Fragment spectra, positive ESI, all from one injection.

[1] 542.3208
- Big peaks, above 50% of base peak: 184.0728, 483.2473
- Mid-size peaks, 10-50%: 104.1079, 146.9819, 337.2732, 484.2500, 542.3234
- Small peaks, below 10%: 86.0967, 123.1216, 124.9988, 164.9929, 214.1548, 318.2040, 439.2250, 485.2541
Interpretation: A weak lead: LPC 18:2, C26H50NO7P, [M+Na]+. tR 6.3 min.
Peaks:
  86.0967 C5H12N+
  104.1079 C5H14NO+
  146.9819 C2H5NaO4P+
  164.9929 C2H7NaO5P+
  318.2040 C17H29NNaO3+
  439.2250 C21H37NaO6P+ (loss of C5H13NO)
  483.2473 C23H41NaO7P+ (loss of C3H9N)
  542.3234 C26H50NNaO7P+ precursor

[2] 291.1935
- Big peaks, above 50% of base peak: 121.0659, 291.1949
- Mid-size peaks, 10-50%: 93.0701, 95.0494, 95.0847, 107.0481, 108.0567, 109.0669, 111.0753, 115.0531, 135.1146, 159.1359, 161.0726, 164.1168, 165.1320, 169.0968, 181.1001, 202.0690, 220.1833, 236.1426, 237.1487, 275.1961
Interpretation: Tentative composition C18H27O3+. A better scan would help confirm this. Much of the strong signal is not assigned to this ion. tR 6.5 min.

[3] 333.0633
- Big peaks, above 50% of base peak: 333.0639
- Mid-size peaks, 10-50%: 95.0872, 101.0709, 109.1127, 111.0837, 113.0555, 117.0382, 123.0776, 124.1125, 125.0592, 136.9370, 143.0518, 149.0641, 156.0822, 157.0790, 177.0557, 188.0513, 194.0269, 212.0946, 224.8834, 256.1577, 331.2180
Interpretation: The ion is C12H14N4NaO4S+. Another ion of the same compound would help confirm this. tR 4.1 min.

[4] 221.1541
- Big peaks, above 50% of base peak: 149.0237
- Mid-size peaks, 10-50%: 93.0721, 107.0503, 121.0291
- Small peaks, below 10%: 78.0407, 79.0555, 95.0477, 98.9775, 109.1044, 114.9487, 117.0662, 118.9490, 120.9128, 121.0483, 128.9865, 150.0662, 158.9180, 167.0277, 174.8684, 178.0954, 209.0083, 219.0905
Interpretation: Tentative composition C14H21O2+. Much of the strong signal is not assigned to this ion. tR 5.4 min.

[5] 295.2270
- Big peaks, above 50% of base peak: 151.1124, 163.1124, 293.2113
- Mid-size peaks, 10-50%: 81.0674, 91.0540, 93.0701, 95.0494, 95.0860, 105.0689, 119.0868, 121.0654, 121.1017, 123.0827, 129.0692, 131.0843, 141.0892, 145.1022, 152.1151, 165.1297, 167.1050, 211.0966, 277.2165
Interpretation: The ion is C18H31O3+. tR 6.2 min.
Peaks:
  91.0540 C7H7+
  93.0701 C7H9+
  95.0494 C6H7O+
  95.0860 C7H11+
  105.0689 C8H9+ (loss of C10H22O3)
  119.0868 C9H11+ (loss of C9H20O3)
  121.0654 C8H9O+ (loss of C10H22O2)
  121.1017 C9H13+ (loss of C9H18O3)
  129.0692 C10H9+ (loss of C8H22O3)
  131.0843 C10H11+ (loss of C8H20O3)
  145.1022 C11H13+ (loss of C7H18O3)
  151.1124 C10H15O+ (loss of C8H16O2)
  163.1124 C11H15O+ (loss of C7H16O2)
  277.2165 C18H29O2+ (loss of H2O)

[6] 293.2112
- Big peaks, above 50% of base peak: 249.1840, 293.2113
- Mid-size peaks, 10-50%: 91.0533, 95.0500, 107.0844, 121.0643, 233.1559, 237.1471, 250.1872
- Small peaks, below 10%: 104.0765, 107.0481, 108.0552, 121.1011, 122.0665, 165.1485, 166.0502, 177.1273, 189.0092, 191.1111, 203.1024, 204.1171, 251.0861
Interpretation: Tentative composition C18H29O3+. A better scan would help confirm this. tR 6.4 min.
Peaks:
  91.0533 C7H7+
  95.0500 C6H7O+ (loss of C12H22O2)
  107.0481 C7H7O+ (loss of C11H22O2)
  107.0844 C8H11+ (loss of C10H18O3)
  121.0643 C8H9O+ (loss of C10H20O2)
  121.1011 C9H13+ (loss of C9H16O3)
  177.1273 C12H17O+ (loss of C6H12O2)
  233.1559 C15H21O2+ (loss of C3H8O)
  237.1471 C14H21O3+ (loss of C4H8)
  249.1840 C16H25O2+ (loss of C2H4O)
  293.2113 C18H29O3+ precursor

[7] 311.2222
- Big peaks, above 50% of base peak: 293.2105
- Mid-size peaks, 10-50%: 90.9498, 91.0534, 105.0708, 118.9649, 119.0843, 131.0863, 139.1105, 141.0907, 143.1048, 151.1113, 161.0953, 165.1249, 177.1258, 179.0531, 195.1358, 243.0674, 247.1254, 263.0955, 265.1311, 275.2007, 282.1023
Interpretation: C18H31O4+; most likely C18H30O4 as [M+H]+. No structure assigned. tR 6.2 min.
Peaks:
  91.0534 C7H7+
  105.0708 C8H9+
  119.0843 C9H11+ (loss of C9H20O4)
  131.0863 C10H11+ (loss of C8H20O4)
  139.1105 C9H15O+ (loss of C9H16O3)
  141.0907 C8H13O2+ (loss of C10H18O2)
  151.1113 C10H15O+ (loss of C8H16O3)
  161.0953 C11H13O+ (loss of C7H18O3)
  275.2007 C18H27O2+ (loss of 2 H2O)
  293.2105 C18H29O3+ (loss of H2O)

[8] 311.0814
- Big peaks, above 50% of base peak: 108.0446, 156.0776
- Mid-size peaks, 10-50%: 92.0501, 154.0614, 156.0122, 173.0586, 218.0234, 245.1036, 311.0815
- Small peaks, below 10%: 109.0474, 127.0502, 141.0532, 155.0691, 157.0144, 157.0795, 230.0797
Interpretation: [M+H]+ of C12H14N4O4S, probably Sulfadimethoxine, COc1cc(NS(=O)(=O)c2ccc(N)cc2)nc(OC)n1. tR 4.1 min.
Peaks:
  92.0501 C6H6N+ (*c1ccc(N)cc1)
  108.0446 C6H6NO+
  127.0502 C5H7N2O2+ (loss of C7H8N2O2S)
  154.0614 C6H8N3O2+ (*Nc1cc(OC)nc(OC)n1)
  156.0122 C6H6NO2S+ (*S(=O)(=O)c1ccc(N)cc1)
  156.0776 C6H10N3O2+ (*Nc1cc(OC)nc(OC)n1)
  218.0234 C6H8N3O4S+ (*S(=O)(=O)Nc1cc(OC)nc(OC)n1)
  245.1036 C12H13N4O2+ (loss of H2O2S)
  311.0815 C12H15N4O4S+ precursor
Ranked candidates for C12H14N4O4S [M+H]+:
  Sulfadimethoxine, COc1cc(NS(=O)(=O)c2ccc(N)cc2)nc(OC)n1: 78%
  sulphamoprine, COc1cc(OC)nc(NS(=O)(=O)c2ccc(N)cc2)n1: 9%
  Sulfadoxine, COc1ncnc(NS(=O)(=O)c2ccc(N)cc2)c1OC: 5%
  not listed: 8%

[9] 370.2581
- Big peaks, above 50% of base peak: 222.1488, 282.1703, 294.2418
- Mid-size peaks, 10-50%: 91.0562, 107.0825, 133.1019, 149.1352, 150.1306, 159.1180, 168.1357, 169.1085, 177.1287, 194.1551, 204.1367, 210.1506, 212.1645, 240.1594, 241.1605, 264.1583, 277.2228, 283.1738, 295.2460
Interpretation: Tentative composition C20H36NO5+. tR 6.2 min.
Peaks:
  133.1019 C10H13+
  159.1180 C12H15+
  177.1287 C12H17O+ (loss of C8H19NO4)
  194.1551 C12H20NO+ (loss of C8H16O4)
  210.1506 C12H20NO2+ (loss of C8H16O3)
  212.1645 C12H22NO2+ (loss of C8H14O3)
  222.1488 C13H20NO2+ (loss of C7H16O3)
  240.1594 C13H22NO3+ (loss of C7H14O2)
  282.1703 C15H24NO4+ (loss of C5H12O)
  294.2418 C18H32NO2+ (loss of C2H4O3)

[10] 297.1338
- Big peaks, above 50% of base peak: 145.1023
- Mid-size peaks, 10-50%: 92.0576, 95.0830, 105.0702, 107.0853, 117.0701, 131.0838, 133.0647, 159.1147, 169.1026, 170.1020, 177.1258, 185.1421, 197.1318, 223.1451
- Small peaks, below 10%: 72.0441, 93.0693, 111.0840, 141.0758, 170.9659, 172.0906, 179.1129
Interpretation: Tentative composition C15H21O6+. tR 5.6 min.
Peaks:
  93.0693 C7H9+
  105.0702 C8H9+ (loss of C7H12O6)
  107.0853 C8H11+ (loss of C7H10O6)
  117.0701 C9H9+ (loss of C6H12O6)
  133.0647 C9H9O+ (loss of C6H12O5)
  145.1023 C11H13+ (loss of C4H8O6)
  169.1026 C13H13+ (loss of C2H8O6)
Ranked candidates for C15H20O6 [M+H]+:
  Cyclocalopin A, CC1=CCC2(C(O)C1=O)C1C(C)COC(=O)C1OC2(C)O: 15%
  not listed: 85%

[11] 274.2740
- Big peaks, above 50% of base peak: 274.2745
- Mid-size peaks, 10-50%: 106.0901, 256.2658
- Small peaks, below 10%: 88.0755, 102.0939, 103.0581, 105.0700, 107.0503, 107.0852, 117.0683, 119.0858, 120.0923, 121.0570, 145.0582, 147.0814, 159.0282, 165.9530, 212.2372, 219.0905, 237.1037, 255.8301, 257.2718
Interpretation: Tentative composition C16H36NO2+. tR 5.3 min.

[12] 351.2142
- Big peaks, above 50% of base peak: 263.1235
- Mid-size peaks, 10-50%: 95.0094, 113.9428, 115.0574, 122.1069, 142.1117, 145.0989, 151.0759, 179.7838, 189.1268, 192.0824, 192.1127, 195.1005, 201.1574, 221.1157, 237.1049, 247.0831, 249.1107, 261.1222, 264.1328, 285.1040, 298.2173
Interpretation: Tentative composition C18H32NaO5+. Another ion of the same compound would help confirm this. tR 6.2 min.
Peaks:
  95.0094 C3H4NaO2+
  151.0759 C9H11O2+
  221.1157 C11H18NaO3+ (loss of C7H14O2)
  249.1107 C12H18NaO4+ (loss of C6H14O)
  263.1235 C13H20NaO4+ (loss of C5H12O)

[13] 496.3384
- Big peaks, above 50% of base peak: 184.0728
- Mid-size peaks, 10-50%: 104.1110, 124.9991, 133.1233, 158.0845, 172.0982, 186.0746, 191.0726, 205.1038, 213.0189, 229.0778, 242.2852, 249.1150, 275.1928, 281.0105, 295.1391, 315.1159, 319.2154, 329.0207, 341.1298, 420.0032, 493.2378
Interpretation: The ion is C24H51NO7P+. A better scan would help confirm this. tR 6.5 min.

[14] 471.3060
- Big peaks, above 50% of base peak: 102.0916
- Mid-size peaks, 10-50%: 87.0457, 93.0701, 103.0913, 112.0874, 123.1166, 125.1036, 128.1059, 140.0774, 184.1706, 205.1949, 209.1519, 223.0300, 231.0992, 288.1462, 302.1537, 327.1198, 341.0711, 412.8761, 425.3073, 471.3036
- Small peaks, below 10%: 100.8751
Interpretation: C24H43N2O7+; most likely C24H42N2O7 as [M+H]+. No structure assigned. A better scan would help confirm this. tR 4.8 min.
Peaks:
  87.0457 C4H7O2+
  93.0701 C7H9+
  102.0916 C5H12NO+
  123.1166 C9H15+
  128.1059 C7H14NO+
  184.1706 C11H22NO+
  205.1949 C15H25+
  231.0992 C9H15N2O5+
  288.1462 C13H22NO6+ (loss of C11H21NO)
  471.3036 C24H43N2O7+ precursor

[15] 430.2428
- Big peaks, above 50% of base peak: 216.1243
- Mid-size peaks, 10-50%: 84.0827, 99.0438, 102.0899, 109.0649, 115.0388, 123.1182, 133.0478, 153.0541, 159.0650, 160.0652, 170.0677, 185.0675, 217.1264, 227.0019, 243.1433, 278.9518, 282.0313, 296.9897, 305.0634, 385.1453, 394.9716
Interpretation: [M+H]+ of C21H35NO8, probably COC(=O)CCC(=O)OCCN1C(C)(C)CC(OC(=O)CCC(=O)OC)CC1(C)C. A better scan would help confirm this. tR 3.5 min.
Peaks:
  99.0438 C5H7O2+
  102.0899 C5H12NO+
  109.0649 C7H9O+
  115.0388 C5H7O3+ (*C(=O)CCC(=O)OC)
  123.1182 C9H15+
  153.0541 C8H9O3+
  159.0650 C7H11O4+ (*CCOC(=O)CCC(=O)OC)
  170.0677 C4H12NO6+
  185.0675 C5H13O7+
  216.1243 C10H18NO4+
Ranked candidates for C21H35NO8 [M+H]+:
  COC(=O)CCC(=O)OCCN1C(C)(C)CC(OC(=O)CCC(=O)OC)CC1(C)C: 73%
  not listed: 27%

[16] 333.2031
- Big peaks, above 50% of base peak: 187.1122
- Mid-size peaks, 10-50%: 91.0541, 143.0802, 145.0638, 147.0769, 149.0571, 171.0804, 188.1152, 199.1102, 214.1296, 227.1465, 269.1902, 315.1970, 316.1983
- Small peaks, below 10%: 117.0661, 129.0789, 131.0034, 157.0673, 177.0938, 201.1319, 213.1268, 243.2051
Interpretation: The ion is C18H30NaO4+. Another ion of the same compound would help confirm this. tR 6.4 min.
Peaks:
  91.0541 C7H7+
  147.0769 C8H12NaO+ (loss of C10H18O3)
  149.0571 C7H10NaO2+ (loss of C11H20O2)
  171.0804 C12H11O+ (loss of C6H19NaO3)
  199.1102 C12H16NaO+ (loss of C6H14O3)
  269.1902 C17H26NaO+ (loss of CH2O2 + H2O)
  315.1970 C18H28NaO3+ (loss of H2O)

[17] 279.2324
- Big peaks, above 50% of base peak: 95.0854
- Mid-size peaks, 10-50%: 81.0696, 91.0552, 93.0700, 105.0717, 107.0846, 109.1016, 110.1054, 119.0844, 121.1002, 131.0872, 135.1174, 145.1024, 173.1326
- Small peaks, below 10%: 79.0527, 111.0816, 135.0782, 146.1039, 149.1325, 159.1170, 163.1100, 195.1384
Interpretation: Probably FA 18:3, C18H30O2, as [M+H]+. tR 6.7 min.
Peaks:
  81.0696 C6H9+ (loss of C12H22O2)
  91.0552 C7H7+ (loss of C11H24O2)
  93.0700 C7H9+ (loss of C11H22O2)
  95.0854 C7H11+ (loss of C11H20O2)
  105.0717 C8H9+ (loss of C10H22O2)
  107.0846 C8H11+ (loss of C10H20O2)
  109.1016 C8H13+ (loss of C10H18O2)
  111.0816 C7H11O+ (loss of C11H20O)
  119.0844 C9H11+ (loss of C9H20O2)
  121.1002 C9H13+ (loss of C9H18O2)
  131.0872 C10H11+ (loss of C8H20O2)
  135.1174 C10H15+ (loss of C8H16O2)
  145.1024 C11H13+ (loss of C7H18O2)
  149.1325 C11H17+ (loss of C7H14O2)
  195.1384 C12H19O2+ (loss of C6H12)

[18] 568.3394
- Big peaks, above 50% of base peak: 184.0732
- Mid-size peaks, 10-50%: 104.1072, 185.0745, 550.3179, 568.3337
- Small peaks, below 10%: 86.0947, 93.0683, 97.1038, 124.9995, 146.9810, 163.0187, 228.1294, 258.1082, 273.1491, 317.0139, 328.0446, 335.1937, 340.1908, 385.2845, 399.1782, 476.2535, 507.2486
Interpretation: A weak lead: LPC 22:6, C30H50NO7P, [M+H]+. tR 6.4 min.
Peaks:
  104.1072 C5H14NO+
  124.9995 C2H6O4P+
  184.0732 C5H15NO4P+
  258.1082 C8H21NO6P+
  340.1908 C14H31NO6P+
  385.2845 C22H42O3P+ (loss of C8H9NO4)

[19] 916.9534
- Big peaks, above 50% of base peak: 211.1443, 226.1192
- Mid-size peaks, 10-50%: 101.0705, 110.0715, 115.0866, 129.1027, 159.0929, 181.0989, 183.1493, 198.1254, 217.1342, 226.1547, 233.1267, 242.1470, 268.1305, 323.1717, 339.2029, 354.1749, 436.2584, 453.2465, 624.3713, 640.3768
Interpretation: Small ions: 115.0866 C5H11N2O+, 101.0705 C4H9N2O+. tR 5.0 min.

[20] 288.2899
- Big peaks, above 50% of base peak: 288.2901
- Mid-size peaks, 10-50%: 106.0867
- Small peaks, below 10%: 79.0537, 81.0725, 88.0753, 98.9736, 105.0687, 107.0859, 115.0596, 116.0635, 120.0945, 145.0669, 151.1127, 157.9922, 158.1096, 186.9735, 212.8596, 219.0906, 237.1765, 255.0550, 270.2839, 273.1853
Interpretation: Tentative composition C17H38NO2+. tR 5.5 min.

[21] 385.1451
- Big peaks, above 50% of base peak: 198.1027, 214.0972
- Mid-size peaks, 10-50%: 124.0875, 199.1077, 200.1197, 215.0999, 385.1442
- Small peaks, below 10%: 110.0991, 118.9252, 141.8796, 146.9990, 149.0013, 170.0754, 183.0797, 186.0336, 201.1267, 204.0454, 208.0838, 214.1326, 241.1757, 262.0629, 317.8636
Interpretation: Tentative composition C18H21N6O2S+. A better scan would help confirm this. tR 4.5 min.

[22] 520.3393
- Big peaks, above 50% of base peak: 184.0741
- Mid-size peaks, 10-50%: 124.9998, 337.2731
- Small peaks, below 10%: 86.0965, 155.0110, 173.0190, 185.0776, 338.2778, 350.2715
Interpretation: Probably LPC 18:2, C26H50NO7P, as [M+H]+. tR 6.3 min.
Peaks:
  86.0965 C5H12N+
  124.9998 C2H6O4P+
  155.0110 C3H8O5P+
  184.0741 C5H15NO4P+
  337.2731 C21H37O3+ (loss of C5H14NO4P)
  350.2715 C21H36NO3+ (loss of C5H15O4P)

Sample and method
Species: Homo sapiens
Instrument: maXis
This injection: method: RPLC positive mode, maXis impact HD; material: breast milk
Study: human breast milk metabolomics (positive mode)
